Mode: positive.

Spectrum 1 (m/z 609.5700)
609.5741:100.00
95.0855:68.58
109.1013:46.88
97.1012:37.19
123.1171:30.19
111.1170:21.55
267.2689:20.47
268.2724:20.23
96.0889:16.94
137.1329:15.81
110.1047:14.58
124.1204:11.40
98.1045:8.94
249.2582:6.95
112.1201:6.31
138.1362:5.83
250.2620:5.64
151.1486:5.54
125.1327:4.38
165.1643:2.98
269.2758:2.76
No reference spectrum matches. Candidate ion formulas, none certain: C41H73N2O+ (64% of fragment height). Low-mass fragments fit 151.1486 C11H19+, 137.1329 C10H17+, 125.1327 C9H17+, 123.1171 C9H15+, 111.1170 C8H15+, 109.1013 C8H13+, 97.1012 C7H13+, 95.0855 C7H11+. Eluted at 1511 s.

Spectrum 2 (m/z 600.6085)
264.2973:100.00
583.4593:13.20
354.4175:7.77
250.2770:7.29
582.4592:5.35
Best ion formula, uncertain: C41H78NO+. This scan alone may not settle the call. Some main peaks are unassigned, so the spectrum may be mixed. Eluted at 1503 s.

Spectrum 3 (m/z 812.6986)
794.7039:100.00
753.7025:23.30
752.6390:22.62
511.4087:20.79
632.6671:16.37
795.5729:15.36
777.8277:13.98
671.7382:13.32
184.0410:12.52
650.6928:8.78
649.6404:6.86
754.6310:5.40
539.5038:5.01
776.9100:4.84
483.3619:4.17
Best ion formula, uncertain: C48H94NO8+. Eluted at 1479 s.

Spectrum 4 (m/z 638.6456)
620.6359:100.00 (C41H82NO2+ loss of H2O)
284.2957:35.01 (C18H38NO+)
354.3743:17.52 (C23H48NO+)
266.2851:17.19 (C18H36N+)
302.3064:7.92 (C18H40NO2+)
602.6257:6.87 (C41H80NO+ loss of 2 H2O)
283.2642:5.63 (C18H35O2+)
311.2954:5.58 (C20H39O2+)
Likely the lipid Cer 41:0;O2 (C41H83NO3, [M+H]+). (p = 0.82). Eluted at 1515 s.

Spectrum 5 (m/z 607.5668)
607.5672:100.00 (C39H75O4+ (precursor))
95.0855:31.62 (C7H11+)
109.1013:23.94 (C8H13+)
97.1012:17.40 (C7H13+)
267.2690:15.91 (C18H35O+)
123.1171:14.43 (C9H15+)
111.1170:10.51 (C8H15+)
137.1329:8.18 (C10H17+)
249.2583:4.63 (C18H33+)
151.1486:3.12 (C11H19+)
125.1329:2.64 (C9H17+)
268.2725:2.19
165.1642:1.78 (C12H21+)
96.0889:1.39
Ion formula C39H75O4+; adduct and structure open. Class: Glycerolipids. (p = 1.00). Eluted at 1504 s.

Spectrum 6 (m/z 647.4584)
647.4621:100.00 (C42H64O3P+ (precursor))
441.2926:12.84
264.2690:10.31
347.1775:4.51 (C20H28O3P+)
591.4003:3.73 (C38H56O3P+ loss of C4H8)
265.2722:3.28
385.2297:1.56
628.6444:1.52
282.2810:1.50
147.1173:1.37 (C11H15+)
403.2406:1.07 (C24H36O3P+)
629.6404:1.01
252.2688:0.94
291.1155:0.79
406.4067:0.75
283.2827:0.74
189.1641:0.65 (C14H21+)
Ion C42H64O3P+, likely [M+H]+ of C42H63O3P; structure open. Class: Benzene and substituted derivatives. (p = 0.85). Eluted at 1495 s.
Chance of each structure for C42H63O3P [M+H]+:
  Irgafos 168, CC(C)(C)c1ccc(OP(Oc2ccc(C(C)(C)C)cc2C(C)(C)C)Oc2ccc(C(C)(C)C)cc2C(C)(C)C)c(C(C)(C)C)c1, p=30%
  tris(3,5-ditert-butylphenyl) phosphite, CC(C)(C)c1cc(OP(Oc2cc(C(C)(C)C)cc(C(C)(C)C)c2)Oc2cc(C(C)(C)C)cc(C(C)(C)C)c2)cc(C(C)(C)C)c1, p=4%
  none of these, p=66%

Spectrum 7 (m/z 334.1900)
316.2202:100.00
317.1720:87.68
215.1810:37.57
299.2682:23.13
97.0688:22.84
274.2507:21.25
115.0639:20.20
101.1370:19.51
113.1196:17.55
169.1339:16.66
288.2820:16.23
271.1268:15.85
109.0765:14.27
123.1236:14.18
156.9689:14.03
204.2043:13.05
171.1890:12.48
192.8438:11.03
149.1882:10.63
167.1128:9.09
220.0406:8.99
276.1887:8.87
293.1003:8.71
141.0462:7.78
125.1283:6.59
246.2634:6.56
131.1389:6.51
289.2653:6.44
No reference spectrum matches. Formula: undetermined. Low-mass fragments fit 109.0765 C6H9N2+. Eluted at 1521 s.

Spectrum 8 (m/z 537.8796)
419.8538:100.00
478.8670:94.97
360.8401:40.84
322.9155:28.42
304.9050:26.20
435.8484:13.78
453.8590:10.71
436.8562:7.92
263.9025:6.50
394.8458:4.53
Likely inorganic or metal-containing ion. (p = 0.80). Eluted at 1487 s.

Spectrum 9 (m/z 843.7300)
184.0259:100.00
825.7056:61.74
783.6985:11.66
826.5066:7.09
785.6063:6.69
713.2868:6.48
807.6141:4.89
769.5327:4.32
Ion formula C49H100N2O6P+; adduct and structure open. This scan alone may not settle the call. Eluted at 1520 s.

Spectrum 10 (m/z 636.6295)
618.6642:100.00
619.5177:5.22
Best ion formula, uncertain: C41H82NO3+. Some main peaks are unassigned, so the spectrum may be mixed. Eluted at 1497 s.

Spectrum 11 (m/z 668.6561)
650.6461:100.00 (C42H84NO3+ loss of H2O)
300.2906:55.76 (C18H38NO2+)
282.2799:54.98 (C18H36NO+)
264.2693:36.11 (C18H34N+)
318.3011:21.81 (C18H40NO3+)
311.2953:21.61 (C20H39O2+)
283.2640:20.24 (C18H35O2+)
632.6362:20.13 (C42H82NO2+ loss of 2 H2O)
368.3898:16.60 (C24H50NO+)
265.2533:12.38 (C18H33O+)
252.2697:4.03 (C17H34N+)
Likely the lipid Cer 42:0;O3 (C42H85NO4, [M+H]+). (p = 0.71). Eluted at 1493 s.

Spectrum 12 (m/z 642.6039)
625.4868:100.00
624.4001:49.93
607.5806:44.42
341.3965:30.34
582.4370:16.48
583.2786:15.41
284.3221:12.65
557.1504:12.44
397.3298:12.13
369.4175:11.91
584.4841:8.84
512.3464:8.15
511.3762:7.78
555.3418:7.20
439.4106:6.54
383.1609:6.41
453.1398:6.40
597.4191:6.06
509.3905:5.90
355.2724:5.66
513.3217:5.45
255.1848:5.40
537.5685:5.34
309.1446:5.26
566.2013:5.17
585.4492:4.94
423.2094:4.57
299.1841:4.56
Best ion formula, uncertain: C39H80NO5+. This scan alone may not settle the call. Eluted at 1508 s.

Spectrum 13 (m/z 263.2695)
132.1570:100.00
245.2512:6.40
Best ion formula, uncertain: C14H35N2O2+. This scan alone may not settle the call. Some main peaks are unassigned, so the spectrum may be mixed. Eluted at 1505 s.

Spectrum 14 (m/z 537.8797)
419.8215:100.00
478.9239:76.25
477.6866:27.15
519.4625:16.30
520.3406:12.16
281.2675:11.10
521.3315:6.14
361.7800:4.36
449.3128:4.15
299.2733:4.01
Likely inorganic or metal-containing ion. (p = 0.65). Eluted at 1511 s.

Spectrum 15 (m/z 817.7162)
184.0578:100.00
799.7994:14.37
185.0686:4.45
Best ion formula, uncertain: C47H98N2O6P+. This scan alone may not settle the call. Some main peaks are unassigned, so the spectrum may be mixed. Eluted at 1484 s.

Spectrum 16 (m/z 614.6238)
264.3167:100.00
Best ion formula, uncertain: C42H80NO+. Another ion of the same compound would help confirm this. Some main peaks are unassigned, so the spectrum may be mixed. Eluted at 1525 s.

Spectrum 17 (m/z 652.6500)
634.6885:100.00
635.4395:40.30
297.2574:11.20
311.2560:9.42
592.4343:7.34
Best ion formula, uncertain: C42H84NO3+. What was isolated is the M+2 isotope of that ion. Eluted at 1525 s.

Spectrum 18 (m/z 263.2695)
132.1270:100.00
Best ion formula, uncertain: C14H35N2O2+. This scan alone may not settle the call. Eluted at 1528 s.

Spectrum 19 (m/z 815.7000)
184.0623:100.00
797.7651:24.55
Ion formula C47H96N2O6P+; adduct and structure open. This scan alone may not settle the call. Eluted at 1484 s.

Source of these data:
Sample origin: Homo sapiens
MS platform: LTQ Velos ETD
Sample: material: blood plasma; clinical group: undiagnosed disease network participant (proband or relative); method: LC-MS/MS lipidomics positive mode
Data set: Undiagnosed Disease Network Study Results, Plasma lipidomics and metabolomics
